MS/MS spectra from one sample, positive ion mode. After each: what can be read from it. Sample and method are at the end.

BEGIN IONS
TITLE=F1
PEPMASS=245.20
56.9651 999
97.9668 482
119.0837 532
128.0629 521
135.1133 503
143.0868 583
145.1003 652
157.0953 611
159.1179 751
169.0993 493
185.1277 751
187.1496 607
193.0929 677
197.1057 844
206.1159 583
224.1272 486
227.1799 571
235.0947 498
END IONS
Likely inorganic or metal-containing ion. This scan alone may not settle the call. (p = 0.78). Retention 678 s.

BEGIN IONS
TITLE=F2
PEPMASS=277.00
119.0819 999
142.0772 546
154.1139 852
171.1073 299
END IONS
Likely inorganic or metal-containing ion. This scan alone may not settle the call. (p = 0.78). Retention 678 s.

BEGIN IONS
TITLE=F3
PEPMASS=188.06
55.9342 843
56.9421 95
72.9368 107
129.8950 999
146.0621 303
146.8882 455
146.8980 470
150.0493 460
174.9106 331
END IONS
Likely inorganic or metal-containing ion. (p = 0.80). Retention 676 s.

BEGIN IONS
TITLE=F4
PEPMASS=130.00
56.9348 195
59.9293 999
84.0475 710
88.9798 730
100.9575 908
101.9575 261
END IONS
Likely inorganic or metal-containing ion. This scan alone may not settle the call. (p = 0.78). Retention 675 s.

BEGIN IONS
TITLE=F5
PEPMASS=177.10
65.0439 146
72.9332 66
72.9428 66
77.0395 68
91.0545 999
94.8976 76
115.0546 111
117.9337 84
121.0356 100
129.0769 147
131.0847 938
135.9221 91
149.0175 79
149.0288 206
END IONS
No annotation. Retention 677 s.

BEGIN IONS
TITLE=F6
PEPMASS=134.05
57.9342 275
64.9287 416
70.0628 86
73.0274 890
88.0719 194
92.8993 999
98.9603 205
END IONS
Likely inorganic or metal-containing ion. This scan alone may not settle the call. (p = 0.78). Retention 677 s.

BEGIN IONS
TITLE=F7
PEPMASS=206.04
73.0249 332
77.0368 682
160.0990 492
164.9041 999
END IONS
Likely inorganic or metal-containing ion. This scan alone may not settle the call. (p = 0.78). Retention 674 s.

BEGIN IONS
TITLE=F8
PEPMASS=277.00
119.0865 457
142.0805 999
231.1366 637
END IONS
Likely inorganic or metal-containing ion. This scan alone may not settle the call. (p = 0.78). Retention 675 s.

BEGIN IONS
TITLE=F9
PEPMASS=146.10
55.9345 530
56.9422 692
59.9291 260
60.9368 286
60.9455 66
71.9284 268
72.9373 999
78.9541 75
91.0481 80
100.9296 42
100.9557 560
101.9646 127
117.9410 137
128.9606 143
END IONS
Likely inorganic or metal-containing ion. (p = 0.80). Retention 675 s.

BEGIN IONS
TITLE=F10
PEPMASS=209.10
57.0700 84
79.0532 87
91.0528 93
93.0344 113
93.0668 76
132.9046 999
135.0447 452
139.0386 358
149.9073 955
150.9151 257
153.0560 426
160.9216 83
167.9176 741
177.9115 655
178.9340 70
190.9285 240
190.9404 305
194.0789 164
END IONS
Likely inorganic or metal-containing ion. This scan alone may not settle the call. (p = 0.78). Retention 676 s.

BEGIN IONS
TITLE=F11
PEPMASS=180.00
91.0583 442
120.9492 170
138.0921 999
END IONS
Likely inorganic or metal-containing ion. This scan alone may not settle the call. (p = 0.78). Retention 675 s.

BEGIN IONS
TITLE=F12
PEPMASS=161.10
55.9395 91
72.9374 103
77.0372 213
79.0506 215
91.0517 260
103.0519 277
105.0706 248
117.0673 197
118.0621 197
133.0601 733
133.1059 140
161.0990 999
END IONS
Likely inorganic or metal-containing ion. This scan alone may not settle the call. (p = 0.78). Retention 677 s.

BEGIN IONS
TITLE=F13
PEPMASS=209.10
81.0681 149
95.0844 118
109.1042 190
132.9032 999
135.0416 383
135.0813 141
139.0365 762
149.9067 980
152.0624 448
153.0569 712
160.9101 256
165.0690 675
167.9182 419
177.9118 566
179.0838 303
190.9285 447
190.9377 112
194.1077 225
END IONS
Likely inorganic or metal-containing ion. This scan alone may not settle the call. (p = 0.78). Retention 678 s.

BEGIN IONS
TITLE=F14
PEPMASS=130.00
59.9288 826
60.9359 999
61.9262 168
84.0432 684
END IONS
Likely inorganic or metal-containing ion. (p = 0.80). Retention 678 s.

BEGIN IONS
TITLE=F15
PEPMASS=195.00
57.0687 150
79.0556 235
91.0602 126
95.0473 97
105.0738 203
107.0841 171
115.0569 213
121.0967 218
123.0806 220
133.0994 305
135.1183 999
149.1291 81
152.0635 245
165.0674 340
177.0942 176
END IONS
Unknown. Retention 678 s.

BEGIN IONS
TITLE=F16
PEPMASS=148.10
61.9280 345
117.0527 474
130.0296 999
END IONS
Likely inorganic or metal-containing ion. This scan alone may not settle the call. (p = 0.78). Retention 674 s.

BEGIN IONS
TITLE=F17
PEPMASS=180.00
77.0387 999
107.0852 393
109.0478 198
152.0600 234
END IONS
Likely inorganic or metal-containing ion. This scan alone may not settle the call. (p = 0.78). Retention 678 s.

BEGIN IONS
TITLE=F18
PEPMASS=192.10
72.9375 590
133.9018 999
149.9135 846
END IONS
Likely inorganic or metal-containing ion. This scan alone may not settle the call. (p = 0.78). Retention 674 s.

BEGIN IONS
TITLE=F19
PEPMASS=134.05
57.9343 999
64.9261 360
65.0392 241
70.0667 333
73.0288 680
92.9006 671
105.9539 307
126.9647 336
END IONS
Likely inorganic or metal-containing ion. (p = 0.80). Retention 674 s.

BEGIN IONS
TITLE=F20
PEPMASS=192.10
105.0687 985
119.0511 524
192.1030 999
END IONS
Likely inorganic or metal-containing ion. This scan alone may not settle the call. (p = 0.78). Retention 677 s.

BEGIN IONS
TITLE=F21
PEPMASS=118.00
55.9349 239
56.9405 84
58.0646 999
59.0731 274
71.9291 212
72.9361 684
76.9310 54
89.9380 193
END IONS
Likely inorganic or metal-containing ion. (p = 0.80). Retention 678 s.

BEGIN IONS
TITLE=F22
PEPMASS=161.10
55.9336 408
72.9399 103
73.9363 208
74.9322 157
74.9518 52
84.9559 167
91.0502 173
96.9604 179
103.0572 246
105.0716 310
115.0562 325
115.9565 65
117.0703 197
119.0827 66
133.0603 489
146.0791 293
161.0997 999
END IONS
Likely inorganic or metal-containing ion. This scan alone may not settle the call. (p = 0.78). Retention 675 s.

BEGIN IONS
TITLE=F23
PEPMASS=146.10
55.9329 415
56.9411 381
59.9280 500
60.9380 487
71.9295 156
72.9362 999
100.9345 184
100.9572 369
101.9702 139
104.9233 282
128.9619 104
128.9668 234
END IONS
Likely inorganic or metal-containing ion. (p = 0.80). Retention 677 s.

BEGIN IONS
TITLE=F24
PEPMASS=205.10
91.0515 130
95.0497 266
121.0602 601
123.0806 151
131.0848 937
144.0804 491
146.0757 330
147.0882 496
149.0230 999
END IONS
Likely inorganic or metal-containing ion. This scan alone may not settle the call. (p = 0.78). Retention 675 s.

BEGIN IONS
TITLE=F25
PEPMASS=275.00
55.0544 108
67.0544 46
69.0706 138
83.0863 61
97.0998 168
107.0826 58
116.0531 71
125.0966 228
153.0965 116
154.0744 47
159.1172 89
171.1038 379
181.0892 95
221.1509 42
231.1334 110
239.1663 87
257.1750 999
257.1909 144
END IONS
Low-mass fragments fit 55.0544 C4H7+. Retention 676 s.

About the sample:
Source: Mus musculus
MS platform: ABI Sciex 5600 TripleTOF
Material: serum
Treatment: none (chow diet)
Genotype: Ahr knockout (Ahr-/-)
This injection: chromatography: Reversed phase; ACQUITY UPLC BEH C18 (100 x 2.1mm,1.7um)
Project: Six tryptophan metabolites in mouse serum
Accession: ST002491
